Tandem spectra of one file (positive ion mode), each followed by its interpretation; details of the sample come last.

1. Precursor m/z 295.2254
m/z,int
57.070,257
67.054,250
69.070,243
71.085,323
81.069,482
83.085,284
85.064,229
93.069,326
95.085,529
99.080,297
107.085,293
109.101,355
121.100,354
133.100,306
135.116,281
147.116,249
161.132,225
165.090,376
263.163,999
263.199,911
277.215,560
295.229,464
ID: Composition C18H31O3+; not identified further. Elutes at 9.9 min.
Peak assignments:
  57.070 = C4H9+
  67.054 = C5H7+
  69.070 = C5H9+
  71.085 = C5H11+
  81.069 = C6H9+
  83.085 = C6H11+
  85.064 = C5H9O+
  93.069 = C7H9+
  95.085 = C7H11+
  99.080 = C6H11O+
  107.085 = C8H11+
  109.101 = C8H13+
  121.100 = C9H13+
  133.100 = C10H13+
  135.116 = C10H15+
  147.116 = C11H15+
  161.132 = C12H17+
  165.090 = C10H13O2+
  263.199 = C17H27O2+
  277.215 = C18H29O2+

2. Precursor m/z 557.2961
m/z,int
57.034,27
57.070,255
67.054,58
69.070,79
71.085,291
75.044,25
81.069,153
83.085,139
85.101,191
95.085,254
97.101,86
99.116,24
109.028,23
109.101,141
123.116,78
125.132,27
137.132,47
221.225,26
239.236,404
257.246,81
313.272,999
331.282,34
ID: Likely the lipid SQMG 16:0 (C25H48O11S, [M+H]+). Elutes at 9.8 min.
Peak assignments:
  57.070 = C4H9+
  67.054 = C5H7+
  69.070 = C5H9+
  71.085 = C5H11+
  81.069 = C6H9+
  83.085 = C6H11+
  85.101 = C6H13+
  95.085 = C7H11+
  97.101 = C7H13+
  109.101 = C8H13+
  123.116 = C9H15+
  137.132 = C10H17+
  239.236 = C16H31O+
  257.246 = C16H33O2+
  313.272 = C19H37O3+

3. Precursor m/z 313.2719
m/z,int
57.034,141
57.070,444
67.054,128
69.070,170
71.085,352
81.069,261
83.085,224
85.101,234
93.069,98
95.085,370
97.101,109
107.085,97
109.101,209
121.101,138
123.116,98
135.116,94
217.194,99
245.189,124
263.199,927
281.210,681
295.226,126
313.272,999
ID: Composition C19H37O3+; not identified further. Elutes at 9.9 min.
Peak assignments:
  57.034 = C3H5O+
  57.070 = C4H9+
  67.054 = C5H7+
  69.070 = C5H9+
  71.085 = C5H11+
  81.069 = C6H9+
  83.085 = C6H11+
  85.101 = C6H13+
  93.069 = C7H9+
  95.085 = C7H11+
  97.101 = C7H13+
  107.085 = C8H11+
  109.101 = C8H13+
  121.101 = C9H13+
  123.116 = C9H15+
  135.116 = C10H15+
  217.194 = C16H25+
  313.272 = precursor

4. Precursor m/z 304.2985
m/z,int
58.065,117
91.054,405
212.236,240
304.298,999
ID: Likely Benzododecinium, CCCCCCCCCCCC[N+](C)(C)Cc1ccccc1 or a close isomer (C21H38N, [M]+). Likely class: Benzene and substituted derivatives. Elutes at 9.8 min.
Peak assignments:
  58.065 = C3H8N+
  91.054 = C7H7+
  212.236 = C14H30N+
  304.298 = precursor
Possible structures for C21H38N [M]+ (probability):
  Benzododecinium, CCCCCCCCCCCC[N+](C)(C)Cc1ccccc1 0.82
  something else 0.18

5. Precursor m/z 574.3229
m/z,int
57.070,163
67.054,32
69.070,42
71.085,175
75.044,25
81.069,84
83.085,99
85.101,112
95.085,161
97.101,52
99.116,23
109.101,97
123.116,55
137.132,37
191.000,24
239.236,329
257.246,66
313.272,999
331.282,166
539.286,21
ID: Tentatively the lipid SQMG 16:0 (C25H48O11S, [M+NH4]+). Elutes at 9.8 min.
Peak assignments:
  57.070 = C4H9+
  69.070 = C5H9+
  71.085 = C5H11+
  81.069 = C6H9+
  83.085 = C6H11+
  85.101 = C6H13+
  95.085 = C7H11+
  97.101 = C7H13+
  109.101 = C8H13+
  123.116 = C9H15+
  239.236 = C16H31O+
  257.246 = C16H33O2+
  313.272 = C19H37O3+
  331.282 = C19H39O4+

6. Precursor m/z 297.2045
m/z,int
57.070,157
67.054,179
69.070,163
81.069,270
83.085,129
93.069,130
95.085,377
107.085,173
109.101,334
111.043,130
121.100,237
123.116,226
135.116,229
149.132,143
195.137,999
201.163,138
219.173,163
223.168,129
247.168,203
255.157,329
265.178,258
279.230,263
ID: Ion formula probably C17H29O4+. Elutes at 9.8 min.
Peak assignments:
  57.070 = C4H9+
  67.054 = C5H7+
  69.070 = C5H9+
  81.069 = C6H9+
  83.085 = C6H11+
  93.069 = C7H9+
  95.085 = C7H11+
  107.085 = C8H11+
  109.101 = C8H13+
  111.043 = C6H7O2+
  121.100 = C9H13+
  123.116 = C9H15+
  135.116 = C10H15+
  149.132 = C11H17+
  195.137 = C12H19O2+
  201.163 = C15H21+
  219.173 = C15H23O+
  223.168 = C14H23O2+
  247.168 = C16H23O2+
  255.157 = C14H23O4+
  265.178 = C16H25O3+

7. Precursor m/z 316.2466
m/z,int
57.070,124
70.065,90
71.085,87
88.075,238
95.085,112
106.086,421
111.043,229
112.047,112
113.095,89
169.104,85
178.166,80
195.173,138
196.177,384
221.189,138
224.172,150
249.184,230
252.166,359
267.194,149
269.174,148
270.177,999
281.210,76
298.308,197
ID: Composition C17H34NO4+; not identified further. Elutes at 9.8 min.

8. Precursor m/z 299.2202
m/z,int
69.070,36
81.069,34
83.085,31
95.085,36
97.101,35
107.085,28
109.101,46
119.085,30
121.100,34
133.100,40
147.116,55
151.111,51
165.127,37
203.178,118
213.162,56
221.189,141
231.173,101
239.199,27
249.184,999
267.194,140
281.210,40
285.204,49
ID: Tentatively the lipid FA 16:2;O2 methyl ester (C17H30O4, [M+H]+). Elutes at 9.9 min.
Peak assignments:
  109.101 = C8H13+
  147.116 = C11H15+
  151.111 = C10H15O+
  203.178 = C15H23+
  213.162 = C16H21+
  221.189 = C15H25O+
  231.173 = C16H23O+
  249.184 = C16H25O2+
  267.194 = C16H27O3+
  285.204 = C16H29O4+

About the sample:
Source given for the study: environmental samples
Run details: method: laboratory 30; material: algae extract 45% in marine DOM; extract: PPL solid-phase extraction
Dataset: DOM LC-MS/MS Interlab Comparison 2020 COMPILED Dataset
